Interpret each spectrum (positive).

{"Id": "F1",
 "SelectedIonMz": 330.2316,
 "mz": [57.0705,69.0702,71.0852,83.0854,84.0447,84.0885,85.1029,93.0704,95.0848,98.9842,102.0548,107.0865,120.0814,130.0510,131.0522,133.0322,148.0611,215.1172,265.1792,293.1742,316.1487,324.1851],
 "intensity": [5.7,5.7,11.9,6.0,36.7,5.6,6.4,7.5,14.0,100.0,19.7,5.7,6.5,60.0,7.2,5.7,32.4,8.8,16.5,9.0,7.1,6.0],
 "ann": ["C4H9+","C5H9+","C5H11+","C6H11+","C4H6NO+","","","C7H9+","C7H11+","","C4H8NO2+","C8H11+","C8H10N+","C5H8NO3+","","","C5H10NO4+","","C16H25O3+ (loss of CH7NO2)","","",""]}
Composition C17H32NO5+; not identified further. Class: Carboxylic acids and derivatives. Estimated probability 0.95. RT 1972 s.

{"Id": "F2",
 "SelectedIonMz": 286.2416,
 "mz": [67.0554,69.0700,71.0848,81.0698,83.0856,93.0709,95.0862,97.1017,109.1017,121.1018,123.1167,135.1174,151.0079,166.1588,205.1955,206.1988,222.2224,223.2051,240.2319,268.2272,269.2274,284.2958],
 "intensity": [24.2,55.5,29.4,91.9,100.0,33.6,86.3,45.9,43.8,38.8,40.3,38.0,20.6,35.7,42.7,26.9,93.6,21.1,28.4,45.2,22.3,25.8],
 "ann": ["","C5H9+","C5H11+","C6H9+","C6H11+","C7H9+","C7H11+","C7H13+","C8H13+","C9H13+","C9H15+","C10H15+","","C11H20N+","C15H25+ (loss of CH7NO3)","","C15H28N+ (loss of CH2O2 + H2O)","C15H27O+ (loss of CH5NO2)","C15H30NO+ (loss of CH2O2)","C16H30NO2+ (loss of H2O)","",""]}
Ion C16H32NO3+, likely [M+H]+ of C16H31NO3; structure open. Estimated probability 0.86. RT 1972 s.

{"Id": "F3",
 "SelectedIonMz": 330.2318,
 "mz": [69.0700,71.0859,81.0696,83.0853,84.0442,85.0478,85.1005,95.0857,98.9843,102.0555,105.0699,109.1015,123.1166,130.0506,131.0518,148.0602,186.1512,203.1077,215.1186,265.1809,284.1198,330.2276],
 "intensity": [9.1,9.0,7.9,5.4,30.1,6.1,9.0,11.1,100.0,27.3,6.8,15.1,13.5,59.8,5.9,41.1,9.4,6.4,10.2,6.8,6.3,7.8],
 "ann": ["C5H9+","C5H11+","C6H9+","C6H11+","C4H6NO+","","C6H13+","C7H11+","","C4H8NO2+","C8H9+","C8H13+","C9H15+","C5H8NO3+","","C5H10NO4+","","","","C16H25O3+ (loss of CH7NO2)","","C17H32NO5+ precursor"]}
Composition C17H32NO5+; not identified further. Class: Carboxylic acids and derivatives. Estimated probability 0.99. RT 1969 s.

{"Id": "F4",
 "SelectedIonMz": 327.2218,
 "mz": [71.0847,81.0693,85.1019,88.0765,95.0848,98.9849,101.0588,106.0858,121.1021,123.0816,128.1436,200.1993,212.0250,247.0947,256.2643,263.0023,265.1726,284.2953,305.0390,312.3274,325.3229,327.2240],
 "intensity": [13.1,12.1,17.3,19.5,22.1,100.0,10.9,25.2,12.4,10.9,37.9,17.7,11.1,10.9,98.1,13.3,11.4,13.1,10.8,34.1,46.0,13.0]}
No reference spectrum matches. No formula scored well. By mass alone: 128.1436 C8H18N+, 106.0858 C4H12NO2+. RT 1986 s.

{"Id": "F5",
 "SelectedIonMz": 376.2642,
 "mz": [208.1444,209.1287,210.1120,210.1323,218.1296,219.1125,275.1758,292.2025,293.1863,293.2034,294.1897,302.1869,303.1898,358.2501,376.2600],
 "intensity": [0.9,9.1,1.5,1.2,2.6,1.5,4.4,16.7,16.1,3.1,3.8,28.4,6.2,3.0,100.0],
 "ann": ["","C11H17N2O2+","C11H16NO3+","","C12H16N3O+","C12H15N2O2+","C16H23N2O2+ (*c1cc(NC(=O)C(C)(C)C)cc(NC(=O)C(C)(C)C)c1)","C16H26N3O2+ (*Nc1cc(NC(=O)C(C)(C)C)cc(NC(=O)C(C)(C)C)c1)","C16H25N2O3+ (loss of C5H9N)","","","C17H24N3O2+ (loss of C4H10O)","","C21H32N3O2+ (loss of H2O)","C21H34N3O3+ precursor"]}
Likely CC(C)(C)C(=O)Nc1cc(NC(=O)C(C)(C)C)cc(NC(=O)C(C)(C)C)c1 (C21H33N3O3, [M+H]+). Estimated probability 0.75. RT 1989 s.
Ranked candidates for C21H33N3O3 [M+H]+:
- 75% CC(C)(C)C(=O)Nc1cc(NC(=O)C(C)(C)C)cc(NC(=O)C(C)(C)C)c1
- 25% something else

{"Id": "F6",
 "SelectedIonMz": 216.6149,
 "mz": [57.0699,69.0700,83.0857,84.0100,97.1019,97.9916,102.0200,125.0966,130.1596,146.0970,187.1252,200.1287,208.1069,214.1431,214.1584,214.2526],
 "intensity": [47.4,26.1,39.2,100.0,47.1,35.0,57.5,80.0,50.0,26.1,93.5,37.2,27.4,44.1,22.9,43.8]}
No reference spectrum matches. No formula scored well. RT 1993 s.

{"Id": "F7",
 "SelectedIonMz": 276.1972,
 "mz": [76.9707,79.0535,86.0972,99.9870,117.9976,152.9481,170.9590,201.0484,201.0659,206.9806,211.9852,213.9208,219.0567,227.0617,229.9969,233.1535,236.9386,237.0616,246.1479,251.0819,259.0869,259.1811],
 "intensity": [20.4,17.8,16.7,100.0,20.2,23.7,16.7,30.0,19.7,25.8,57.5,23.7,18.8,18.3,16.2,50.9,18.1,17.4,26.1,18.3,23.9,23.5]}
Tentative composition C15H27NNaO2+. This ion alone may not settle the call. Much of the strong signal is not assigned to this ion. RT 1978 s.

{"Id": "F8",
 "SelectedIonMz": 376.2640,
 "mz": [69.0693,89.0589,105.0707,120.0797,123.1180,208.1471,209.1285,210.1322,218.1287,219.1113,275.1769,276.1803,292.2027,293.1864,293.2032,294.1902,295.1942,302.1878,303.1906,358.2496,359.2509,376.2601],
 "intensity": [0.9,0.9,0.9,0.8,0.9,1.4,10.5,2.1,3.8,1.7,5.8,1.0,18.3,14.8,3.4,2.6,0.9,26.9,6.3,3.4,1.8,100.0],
 "ann": ["","","","","","","C11H17N2O2+","","C12H16N3O+","","","","C16H26N3O2+ (loss of C5H8O)","C16H25N2O3+ (loss of C5H9N)","","","","","","C21H32N3O2+ (loss of H2O)","","C21H34N3O3+ precursor"]}
Tentatively CC(C)(C)C(=O)Nc1cc(NC(=O)C(C)(C)C)cc(NC(=O)C(C)(C)C)c1 (C21H33N3O3, [M+H]+). Class: Benzene and substituted derivatives. Estimated probability 0.67. RT 1987 s.
Ranked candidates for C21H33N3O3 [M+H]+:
- 67% CC(C)(C)C(=O)Nc1cc(NC(=O)C(C)(C)C)cc(NC(=O)C(C)(C)C)c1
- 33% something else

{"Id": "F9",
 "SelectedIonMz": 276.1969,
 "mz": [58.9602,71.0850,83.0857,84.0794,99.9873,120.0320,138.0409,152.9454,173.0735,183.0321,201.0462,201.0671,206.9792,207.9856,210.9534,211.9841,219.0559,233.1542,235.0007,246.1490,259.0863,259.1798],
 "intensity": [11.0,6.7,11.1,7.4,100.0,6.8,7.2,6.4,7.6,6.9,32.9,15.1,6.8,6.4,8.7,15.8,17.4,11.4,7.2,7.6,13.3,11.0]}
Tentative composition C15H27NNaO2+. This ion alone may not settle the call. Much of the strong signal is not assigned to this ion. RT 1979 s.

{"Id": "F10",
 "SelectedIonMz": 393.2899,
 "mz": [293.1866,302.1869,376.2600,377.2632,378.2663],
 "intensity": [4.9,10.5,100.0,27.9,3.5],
 "ann": ["C16H25N2O3+","C19H26O3+•","C21H34N3O3+ (loss of NH3)","",""]}
Tentatively CC(C)(C)C(=O)Nc1cc(NC(=O)C(C)(C)C)cc(NC(=O)C(C)(C)C)c1 (C21H33N3O3, [M+NH4]+). Class: Benzene and substituted derivatives. Estimated probability 0.67. RT 1996 s.
Ranked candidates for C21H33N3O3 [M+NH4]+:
- 67% CC(C)(C)C(=O)Nc1cc(NC(=O)C(C)(C)C)cc(NC(=O)C(C)(C)C)c1
- 5% N-[3,5-bis(2-methylbutanoylamino)phenyl]-2-methylbutanamide, CCC(C)C(=O)Nc1cc(NC(=O)C(C)CC)cc(NC(=O)C(C)CC)c1
- 28% something else

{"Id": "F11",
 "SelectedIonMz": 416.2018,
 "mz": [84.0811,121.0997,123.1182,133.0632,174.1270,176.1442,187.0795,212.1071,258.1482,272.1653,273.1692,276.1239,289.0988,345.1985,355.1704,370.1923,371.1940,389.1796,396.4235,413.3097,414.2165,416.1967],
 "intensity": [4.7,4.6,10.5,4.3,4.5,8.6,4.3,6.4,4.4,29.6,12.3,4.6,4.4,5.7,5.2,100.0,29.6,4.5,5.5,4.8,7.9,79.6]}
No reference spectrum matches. Candidate ion formulas, none certain: C22H27FN3O4+ 0.21. Precursor loses CH2O2 to 370.1923. RT 1967 s.

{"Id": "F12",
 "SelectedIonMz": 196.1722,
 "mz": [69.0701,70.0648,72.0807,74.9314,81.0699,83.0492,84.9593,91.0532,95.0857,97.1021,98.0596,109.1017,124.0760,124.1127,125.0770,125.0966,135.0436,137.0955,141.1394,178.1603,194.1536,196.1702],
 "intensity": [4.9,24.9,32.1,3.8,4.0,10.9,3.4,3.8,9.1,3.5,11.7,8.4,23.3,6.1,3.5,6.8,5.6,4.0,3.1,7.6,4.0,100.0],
 "ann": ["C5H9+","C4H8N+","C4H10N+","","C6H9+","C5H7O+","","","C7H11+","C7H13+ (loss of C5H9NO)","C5H8NO+ (loss of C7H14)","C8H13+ (loss of C4H9NO)","C7H10NO+ (loss of C5H12)","C8H14N+ (loss of C4H8O)","","C8H13O+ (loss of C4H9N)","","C9H13O+ (loss of C3H9N)","","","","C12H22NO+ precursor"]}
Tentative composition C12H22NO+. Estimated probability 0.63. RT 1965 s.

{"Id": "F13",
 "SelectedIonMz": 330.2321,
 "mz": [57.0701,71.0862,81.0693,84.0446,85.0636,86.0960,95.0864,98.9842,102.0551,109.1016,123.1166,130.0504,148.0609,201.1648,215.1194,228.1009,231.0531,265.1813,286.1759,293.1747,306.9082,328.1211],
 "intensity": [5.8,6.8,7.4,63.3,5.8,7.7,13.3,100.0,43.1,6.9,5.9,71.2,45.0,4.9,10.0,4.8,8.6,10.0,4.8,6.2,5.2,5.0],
 "ann": ["C4H9+","C5H11+","C6H9+","C4H6NO+","","C5H12N+","C7H11+","","C4H8NO2+","C8H13+","C9H15+","C5H8NO3+","C5H10NO4+","C15H21+","","","","","","","",""]}
Composition C17H32NO5+; not identified further. Class: Carboxylic acids and derivatives. Estimated probability 0.99. RT 1970 s.

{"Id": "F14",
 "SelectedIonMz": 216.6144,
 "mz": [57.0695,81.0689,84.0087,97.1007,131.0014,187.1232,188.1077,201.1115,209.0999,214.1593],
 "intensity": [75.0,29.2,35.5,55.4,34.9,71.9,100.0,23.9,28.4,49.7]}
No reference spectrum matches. No formula scored well. RT 2004 s.

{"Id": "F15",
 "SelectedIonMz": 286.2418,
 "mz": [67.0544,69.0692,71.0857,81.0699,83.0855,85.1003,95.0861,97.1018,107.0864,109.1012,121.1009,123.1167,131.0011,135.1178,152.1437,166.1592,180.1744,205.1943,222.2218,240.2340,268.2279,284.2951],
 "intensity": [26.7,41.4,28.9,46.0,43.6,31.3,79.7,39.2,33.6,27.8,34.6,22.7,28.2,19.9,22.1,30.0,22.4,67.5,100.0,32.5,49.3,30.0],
 "ann": ["C5H7+","C5H9+","C5H11+","C6H9+","C6H11+","C6H13+","C7H11+","C7H13+","C8H11+","C8H13+","C9H13+","C9H15+","","C10H15+","C10H18N+","C11H20N+","C12H22N+","","C15H28N+ (loss of CH2O2 + H2O)","","C16H30NO2+ (loss of H2O)",""]}
[M+H]+ of C16H31NO3; a weak lead is Gly-C14:0, CCCCCCCCCCCCCC(=O)NCC(=O)O or something close to it. Estimated probability 0.51. RT 1975 s.

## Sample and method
Mass spectrometer: maXis
Preparation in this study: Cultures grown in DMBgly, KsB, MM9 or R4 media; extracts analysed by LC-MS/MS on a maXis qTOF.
Run type: medium control
Medium: MM9
Dataset: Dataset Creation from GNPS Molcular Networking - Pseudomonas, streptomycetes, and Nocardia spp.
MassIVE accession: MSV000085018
